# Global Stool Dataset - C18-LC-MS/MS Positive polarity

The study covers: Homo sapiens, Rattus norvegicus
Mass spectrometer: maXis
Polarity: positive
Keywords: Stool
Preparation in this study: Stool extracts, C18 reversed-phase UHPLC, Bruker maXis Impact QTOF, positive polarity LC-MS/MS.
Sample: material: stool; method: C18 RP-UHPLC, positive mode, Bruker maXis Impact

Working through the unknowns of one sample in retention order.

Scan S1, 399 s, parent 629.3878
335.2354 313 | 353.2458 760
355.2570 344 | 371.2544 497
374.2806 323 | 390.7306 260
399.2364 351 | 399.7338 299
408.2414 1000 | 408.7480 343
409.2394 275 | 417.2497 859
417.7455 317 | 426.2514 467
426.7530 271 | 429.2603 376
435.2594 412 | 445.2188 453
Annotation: The ion is C33H57O11+. This scan alone may not settle the call. Much of the strong signal is not assigned to this ion.

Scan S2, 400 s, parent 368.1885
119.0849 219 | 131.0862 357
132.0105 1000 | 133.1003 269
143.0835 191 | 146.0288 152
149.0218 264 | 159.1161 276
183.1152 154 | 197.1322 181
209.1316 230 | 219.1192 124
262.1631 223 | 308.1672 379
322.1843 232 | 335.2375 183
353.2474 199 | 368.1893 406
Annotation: Tentative composition C19H30NO4S+. (p = 0.89)

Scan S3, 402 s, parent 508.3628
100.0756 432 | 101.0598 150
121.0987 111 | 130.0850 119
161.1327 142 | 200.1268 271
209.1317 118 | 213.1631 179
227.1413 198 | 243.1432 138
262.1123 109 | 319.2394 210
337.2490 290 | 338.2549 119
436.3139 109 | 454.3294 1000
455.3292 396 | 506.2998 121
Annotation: C29H50NO6+; most likely C29H49NO6 as [M+H]+. No structure assigned. Likely class: Steroids and steroid derivatives. (p = 0.70)

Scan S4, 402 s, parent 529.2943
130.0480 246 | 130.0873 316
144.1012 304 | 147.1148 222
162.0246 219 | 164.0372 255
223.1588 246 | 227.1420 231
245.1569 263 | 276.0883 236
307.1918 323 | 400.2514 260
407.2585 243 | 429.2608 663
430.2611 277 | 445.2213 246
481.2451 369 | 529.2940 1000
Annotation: Tentative composition C29H46KO6+. This ion alone may not settle the call. Much of the strong signal is not assigned to this ion.

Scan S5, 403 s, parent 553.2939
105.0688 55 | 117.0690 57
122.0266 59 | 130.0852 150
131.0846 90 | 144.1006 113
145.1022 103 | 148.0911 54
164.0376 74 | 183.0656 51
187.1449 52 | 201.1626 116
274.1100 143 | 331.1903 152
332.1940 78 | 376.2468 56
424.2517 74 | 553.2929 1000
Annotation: Losses from the precursor: C5H7NO3 to 424.2517. By mass alone: 131.0846 C10H11+, 117.0690 C9H9+, 105.0688 C8H9+.

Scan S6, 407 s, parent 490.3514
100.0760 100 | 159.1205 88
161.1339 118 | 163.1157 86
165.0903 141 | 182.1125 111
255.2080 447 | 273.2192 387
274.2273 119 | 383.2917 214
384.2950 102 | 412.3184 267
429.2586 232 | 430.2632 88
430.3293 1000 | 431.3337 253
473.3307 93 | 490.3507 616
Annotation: C29H48NO5+; most likely C29H47NO5 as [M+H]+. No structure assigned. Likely class: Steroids and steroid derivatives. (p = 0.89).
Possible structures for C29H47NO5 [M+H]+ (probability): CC(=O)OC1CC(CO)CNC12OC1CC3C4CCC5CC(O)CCC5(C)C4CCC3(C)C1C2C (in silico), p=0.15; CC(=O)OC1CCC2(C)C(CCC3C2CCC2(C)C3CC3OC4(NCC(CO)CC4O)C(C)C32)C1 (in silico), p=0.03; other, p=0.82

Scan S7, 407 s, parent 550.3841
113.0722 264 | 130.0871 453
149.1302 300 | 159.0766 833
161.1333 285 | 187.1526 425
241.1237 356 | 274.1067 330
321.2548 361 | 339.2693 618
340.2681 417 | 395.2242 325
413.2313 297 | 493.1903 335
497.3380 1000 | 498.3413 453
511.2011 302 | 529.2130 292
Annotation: The ion is C30H52N3O6+. This scan alone may not settle the call.

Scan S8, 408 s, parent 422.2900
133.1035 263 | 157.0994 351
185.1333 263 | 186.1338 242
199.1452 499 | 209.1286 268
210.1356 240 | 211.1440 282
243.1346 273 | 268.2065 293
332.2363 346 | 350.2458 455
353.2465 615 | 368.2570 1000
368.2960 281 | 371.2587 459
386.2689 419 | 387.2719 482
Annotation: The ion is C24H40NO5+.

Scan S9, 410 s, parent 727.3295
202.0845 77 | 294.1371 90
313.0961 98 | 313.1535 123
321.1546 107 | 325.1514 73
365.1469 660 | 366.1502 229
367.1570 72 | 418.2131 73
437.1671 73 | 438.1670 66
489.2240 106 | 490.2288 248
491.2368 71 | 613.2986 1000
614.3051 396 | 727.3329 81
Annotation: C38H48N4NaO9+; most likely C38H48N4O9 as [M+Na]+. No structure assigned. Likely class: Tetrapyrroles and derivatives. (p = 0.75)

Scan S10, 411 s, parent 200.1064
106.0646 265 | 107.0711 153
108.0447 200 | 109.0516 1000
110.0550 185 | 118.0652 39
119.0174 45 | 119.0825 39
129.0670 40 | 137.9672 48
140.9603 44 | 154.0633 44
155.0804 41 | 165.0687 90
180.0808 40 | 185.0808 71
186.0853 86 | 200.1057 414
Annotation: C13H14NO+; most likely C13H13NO as [M+H]+. No structure assigned. Likely class: Benzene and substituted derivatives. This scan alone may not settle the call. (p = 0.93)

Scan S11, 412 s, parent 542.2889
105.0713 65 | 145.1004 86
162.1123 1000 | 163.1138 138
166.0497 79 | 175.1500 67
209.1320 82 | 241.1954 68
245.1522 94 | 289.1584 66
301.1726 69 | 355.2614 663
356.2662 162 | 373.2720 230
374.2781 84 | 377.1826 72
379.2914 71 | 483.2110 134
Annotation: Formula candidates: C26H44N3O7S+ 0.10. By mass alone: 162.1123 C7H16NO3+, 145.1004 C11H13+.

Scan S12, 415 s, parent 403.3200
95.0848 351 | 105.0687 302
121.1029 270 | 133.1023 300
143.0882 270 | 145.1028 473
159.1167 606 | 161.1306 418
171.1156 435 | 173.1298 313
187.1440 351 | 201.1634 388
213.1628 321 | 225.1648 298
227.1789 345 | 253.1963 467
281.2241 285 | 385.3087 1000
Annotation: The ion is C26H43O3+. This scan alone may not settle the call. Much of the strong signal is not assigned to this ion.

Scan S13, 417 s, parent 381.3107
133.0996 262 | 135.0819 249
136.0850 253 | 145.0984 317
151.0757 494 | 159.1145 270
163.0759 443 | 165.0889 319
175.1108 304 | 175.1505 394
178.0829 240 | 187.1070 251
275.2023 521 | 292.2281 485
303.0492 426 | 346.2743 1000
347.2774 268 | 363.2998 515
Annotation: Tentative composition C22H41N2O3+. This scan alone may not settle the call.

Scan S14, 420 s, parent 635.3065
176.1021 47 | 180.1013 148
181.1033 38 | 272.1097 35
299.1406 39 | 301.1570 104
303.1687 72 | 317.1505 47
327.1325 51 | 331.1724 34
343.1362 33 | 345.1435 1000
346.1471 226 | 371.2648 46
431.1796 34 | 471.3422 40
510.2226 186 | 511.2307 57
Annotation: C34H43N4O8+; most likely C34H42N4O8 as [M+H]+. No structure assigned. (p = 0.81)

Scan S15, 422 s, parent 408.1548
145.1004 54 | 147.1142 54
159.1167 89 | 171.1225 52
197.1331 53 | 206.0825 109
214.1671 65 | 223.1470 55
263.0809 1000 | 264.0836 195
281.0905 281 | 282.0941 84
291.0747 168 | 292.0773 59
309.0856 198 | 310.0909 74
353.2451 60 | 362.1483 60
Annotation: C22H22N3O5+; most likely C22H21N3O5 as [M+H]+. No structure assigned. (p = 0.81).
Possible structures for C22H21N3O5 [M+H]+ (probability): CC(C)C(NC(=O)c1cc2c([nH]c3ccccc32)c(-c2ccc(CO)o2)n1)C(=O)O (in silico), p=0.21; other, p=0.79

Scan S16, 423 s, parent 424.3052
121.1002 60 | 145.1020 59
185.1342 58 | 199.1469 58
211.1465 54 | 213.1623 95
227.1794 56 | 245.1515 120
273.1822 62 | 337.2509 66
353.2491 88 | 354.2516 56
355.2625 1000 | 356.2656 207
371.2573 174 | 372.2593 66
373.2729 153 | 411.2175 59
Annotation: Tentative composition C24H42NO5+.

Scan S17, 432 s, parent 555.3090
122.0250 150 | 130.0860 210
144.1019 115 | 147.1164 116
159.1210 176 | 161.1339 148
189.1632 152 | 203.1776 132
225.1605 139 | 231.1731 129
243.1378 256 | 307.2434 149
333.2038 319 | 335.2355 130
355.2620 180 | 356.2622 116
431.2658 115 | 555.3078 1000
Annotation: By mass alone: 147.1164 C11H15+, 144.1019 C7H14NO2+.

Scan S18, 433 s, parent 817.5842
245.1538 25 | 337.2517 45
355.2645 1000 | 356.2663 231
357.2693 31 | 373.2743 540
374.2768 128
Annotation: The ion is C48H81O10+.

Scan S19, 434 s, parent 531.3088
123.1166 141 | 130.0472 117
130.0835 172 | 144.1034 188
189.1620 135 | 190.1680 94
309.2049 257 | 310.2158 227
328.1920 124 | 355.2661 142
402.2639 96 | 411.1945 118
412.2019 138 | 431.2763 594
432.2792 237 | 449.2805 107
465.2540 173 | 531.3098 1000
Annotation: Losses from the precursor: C5H7NO3 to 402.2639. By mass alone: 123.1166 C9H15+.

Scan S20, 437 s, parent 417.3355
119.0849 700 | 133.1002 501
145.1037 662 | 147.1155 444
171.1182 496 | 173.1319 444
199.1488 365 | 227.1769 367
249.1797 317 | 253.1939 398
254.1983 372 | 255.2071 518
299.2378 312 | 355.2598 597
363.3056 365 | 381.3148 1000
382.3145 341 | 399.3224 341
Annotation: The ion is C27H45O3+.

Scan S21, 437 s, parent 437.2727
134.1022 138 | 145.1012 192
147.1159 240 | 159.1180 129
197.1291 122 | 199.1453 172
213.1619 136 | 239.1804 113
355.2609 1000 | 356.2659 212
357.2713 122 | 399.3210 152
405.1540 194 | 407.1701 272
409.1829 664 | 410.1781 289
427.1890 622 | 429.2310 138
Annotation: By mass alone: 147.1159 C11H15+, 145.1012 C11H13+.

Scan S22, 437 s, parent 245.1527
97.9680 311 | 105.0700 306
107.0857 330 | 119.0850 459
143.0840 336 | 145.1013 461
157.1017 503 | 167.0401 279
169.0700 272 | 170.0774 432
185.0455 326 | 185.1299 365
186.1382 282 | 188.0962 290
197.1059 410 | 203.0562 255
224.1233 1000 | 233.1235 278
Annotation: Tentative composition C16H21O2+. Much of the strong signal is not assigned to this ion.

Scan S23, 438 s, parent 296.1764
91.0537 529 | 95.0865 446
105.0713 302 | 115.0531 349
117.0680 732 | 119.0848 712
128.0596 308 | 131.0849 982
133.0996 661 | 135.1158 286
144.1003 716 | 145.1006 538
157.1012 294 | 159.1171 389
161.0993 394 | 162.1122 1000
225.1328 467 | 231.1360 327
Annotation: By mass alone: 159.1171 C12H15+, 157.1012 C12H13+, 145.1006 C11H13+, 135.1158 C10H15+, 131.0849 C10H11+, 119.0848 C9H11+, 115.0531 C9H7+, 91.0537 C7H7+. Possible markers: 91.0537 (benzyl or tropylium).

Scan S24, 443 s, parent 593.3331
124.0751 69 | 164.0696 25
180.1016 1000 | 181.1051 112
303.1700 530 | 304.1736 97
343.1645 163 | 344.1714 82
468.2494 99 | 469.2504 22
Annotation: Tentatively Urobilinogen, CCC1=C(C)C(Cc2[nH]c(Cc3[nH]c(CC4NC(=O)C(C)=C4CC)c(C)c3CCC(=O)O)c(CCC(=O)O)c2C)NC1=O (C33H44N4O6, [M+H]+). Likely class: Tetrapyrroles and derivatives. (p = 0.69).
Possible structures for C33H44N4O6 [M+H]+ (probability): Urobilinogen, CCC1=C(C)C(Cc2[nH]c(Cc3[nH]c(CC4NC(=O)C(C)=C4CC)c(C)c3CCC(=O)O)c(CCC(=O)O)c2C)NC1=O, p=0.69; CCC1=C(C)C(Cc2[nH]c(Cc3[nH]c(CC4NC(=O)C(CC)=C4C)c(C)c3CCC(=O)O)c(CCC(=O)O)c2C)NC1=O, p=0.06; other, p=0.25

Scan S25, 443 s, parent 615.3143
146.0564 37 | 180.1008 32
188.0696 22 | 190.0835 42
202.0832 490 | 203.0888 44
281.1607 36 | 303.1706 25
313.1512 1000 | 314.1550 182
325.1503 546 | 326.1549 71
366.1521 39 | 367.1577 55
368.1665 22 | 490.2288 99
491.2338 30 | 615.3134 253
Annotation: Likely Urobilinogen, CCC1=C(C)C(Cc2[nH]c(Cc3[nH]c(CC4NC(=O)C(C)=C4CC)c(C)c3CCC(=O)O)c(CCC(=O)O)c2C)NC1=O (C33H44N4O6, [M+Na]+). Likely class: Tetrapyrroles and derivatives. (p = 0.72).
Possible structures for C33H44N4O6 [M+Na]+ (probability): Urobilinogen, CCC1=C(C)C(Cc2[nH]c(Cc3[nH]c(CC4NC(=O)C(C)=C4CC)c(C)c3CCC(=O)O)c(CCC(=O)O)c2C)NC1=O, p=0.72; CCC1=C(C)C(Cc2[nH]c(Cc3[nH]c(CC4NC(=O)C(CC)=C4C)c(C)c3CCC(=O)O)c(CCC(=O)O)c2C)NC1=O, p=0.08; other, p=0.20
